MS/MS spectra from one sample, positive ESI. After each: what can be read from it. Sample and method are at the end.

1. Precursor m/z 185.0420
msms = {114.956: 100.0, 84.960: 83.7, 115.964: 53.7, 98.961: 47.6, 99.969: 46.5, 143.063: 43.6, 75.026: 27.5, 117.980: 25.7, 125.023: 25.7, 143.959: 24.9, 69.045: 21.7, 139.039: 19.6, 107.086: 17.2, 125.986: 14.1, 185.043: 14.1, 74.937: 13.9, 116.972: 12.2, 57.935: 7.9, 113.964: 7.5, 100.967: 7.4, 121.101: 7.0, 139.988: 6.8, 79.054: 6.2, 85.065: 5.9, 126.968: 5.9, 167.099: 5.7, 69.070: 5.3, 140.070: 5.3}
The ion is C6H10NaO5+. Another ion of the same compound would help confirm this. Much of the strong signal is not assigned to this ion. RT = 115 s

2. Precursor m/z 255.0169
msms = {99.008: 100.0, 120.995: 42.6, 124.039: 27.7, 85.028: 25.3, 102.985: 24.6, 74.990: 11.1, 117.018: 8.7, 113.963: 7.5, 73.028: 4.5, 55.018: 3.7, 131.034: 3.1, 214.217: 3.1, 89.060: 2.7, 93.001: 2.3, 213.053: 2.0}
Fragments with one fitting formula: 124.039 C6H6NO2+, 99.008 C4H3O3+, 85.028 C4H5O2+. Candidate ion formulas, none certain: C7H11O8S+ 0.12. RT = 115 s

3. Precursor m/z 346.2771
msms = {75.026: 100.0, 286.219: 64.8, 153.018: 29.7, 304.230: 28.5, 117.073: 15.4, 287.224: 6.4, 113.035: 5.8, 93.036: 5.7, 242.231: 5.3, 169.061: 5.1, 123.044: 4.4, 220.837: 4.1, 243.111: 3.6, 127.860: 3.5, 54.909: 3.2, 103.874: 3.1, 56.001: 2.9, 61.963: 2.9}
Neutral losses: C3H6 to 304.230. Fragments with one fitting formula: 113.035 C4H5N2O2+. Candidate ion formulas, none certain: C19H40NO2S+ 0.12. RT = 115 s

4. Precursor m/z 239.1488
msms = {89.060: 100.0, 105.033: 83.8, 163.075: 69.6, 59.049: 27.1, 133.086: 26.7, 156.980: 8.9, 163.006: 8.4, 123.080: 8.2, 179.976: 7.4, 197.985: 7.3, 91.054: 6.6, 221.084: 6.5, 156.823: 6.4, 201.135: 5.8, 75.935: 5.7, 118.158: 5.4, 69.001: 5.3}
[M+H]+ of C10H22O6; best candidate, uncertain: pentaethylene glycol, OCCOCCOCCOCCOCCO. Confidence 0.51. RT = 116 s.
Chance of each structure for C10H22O6 [M+H]+: pentaethylene glycol, OCCOCCOCCOCCOCCO, p=51%; none of these, p=49%
Peak formulas, by exact mass: 59.049 C3H7O+; 89.060 C4H9O2+; 91.054 C7H7+; 105.033 C7H5O+; 123.080 C8H11O+; 133.086 C6H13O3+

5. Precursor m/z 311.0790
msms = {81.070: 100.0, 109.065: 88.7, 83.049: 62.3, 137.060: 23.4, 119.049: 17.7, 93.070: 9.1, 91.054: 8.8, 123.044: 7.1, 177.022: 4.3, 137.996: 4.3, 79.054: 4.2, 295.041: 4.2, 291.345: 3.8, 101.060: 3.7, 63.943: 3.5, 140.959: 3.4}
Fragments with one fitting formula: 123.044 C7H7O2+, 109.065 C7H9O+, 93.070 C7H9+, 91.054 C7H7+, 83.049 C5H7O+, 81.070 C6H9+. Candidate ion formulas, none certain: C11H19O8S+ 0.30; C14H16ClN2O4+ 0.09. RT = 118 s

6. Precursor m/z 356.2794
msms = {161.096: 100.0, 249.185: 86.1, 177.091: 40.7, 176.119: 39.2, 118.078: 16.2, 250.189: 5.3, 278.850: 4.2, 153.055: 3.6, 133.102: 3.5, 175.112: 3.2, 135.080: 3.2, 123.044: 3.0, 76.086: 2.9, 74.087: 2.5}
[M+NH4]+ of C20H34O4; best candidate, uncertain: 1,4-bis(2-tert-butylperoxypropan-2-yl)benzene, CC(C)(C)OOC(C)(C)c1ccc(C(C)(C)OOC(C)(C)C)cc1. Confidence 0.57. RT = 121 s.
Chance of each structure for C20H34O4 [M+NH4]+: 1,4-bis(2-tert-butylperoxypropan-2-yl)benzene, CC(C)(C)OOC(C)(C)c1ccc(C(C)(C)OOC(C)(C)C)cc1, p=57%; none of these, p=43%
Peak formulas, by exact mass: 118.078 C9H10+•; 161.096 C11H13O+; 176.119 C12H16O+•; 177.091 C11H13O2+

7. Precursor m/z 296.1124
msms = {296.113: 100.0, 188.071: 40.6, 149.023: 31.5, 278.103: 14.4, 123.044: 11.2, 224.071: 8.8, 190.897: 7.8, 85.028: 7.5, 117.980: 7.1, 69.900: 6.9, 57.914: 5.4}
Tentatively Prulaurasin, N#CC(OC1OC(CO)C(O)C(O)C1O)c1ccccc1 or a related isomer (C14H17NO6, [M+H]+). Confidence 0.69. RT = 121 s.
Chance of each structure for C14H17NO6 [M+H]+: Prulaurasin, N#CC(OC1OC(CO)C(O)C(O)C1O)c1ccccc1, p=69%; OC1C(O)C(O)C2c3cc4c(cc3CNC2C1O)OCO4, p=5%; none of these, p=26%
Peak formulas, by exact mass: 85.028 C4H5O2+; 123.044 C7H7O2+; 149.023 C8H5O3+; 188.071 C11H10NO2+; 224.071 C14H10NO2+ (loss of H8O4); 278.103 C14H16NO5+ (loss of H2O); 296.113 C14H18NO6+ precursor

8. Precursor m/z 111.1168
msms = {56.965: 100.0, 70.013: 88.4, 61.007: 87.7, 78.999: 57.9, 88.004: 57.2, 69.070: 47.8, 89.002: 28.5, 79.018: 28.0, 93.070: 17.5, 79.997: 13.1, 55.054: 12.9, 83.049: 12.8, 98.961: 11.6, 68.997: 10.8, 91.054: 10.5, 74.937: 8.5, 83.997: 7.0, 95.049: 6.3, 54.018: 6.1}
The ion is C8H15+. This scan alone may not settle the call. Much of the strong signal is not assigned to this ion. RT = 122 s

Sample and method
Organisms in the study include: Bacteria, Fungi
Mass spectrometer: Q Exactive Plus
Preparation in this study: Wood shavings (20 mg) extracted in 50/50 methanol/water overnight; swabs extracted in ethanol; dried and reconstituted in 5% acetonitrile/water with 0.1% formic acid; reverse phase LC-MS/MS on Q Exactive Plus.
Sample: extract: 50% methanol soak; material: wood shavings extract; method: reverse phase LC-MS/MS, Q Exactive Plus
Title: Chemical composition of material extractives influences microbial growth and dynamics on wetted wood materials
Keywords: metabolomics, built environment, wood
Accession: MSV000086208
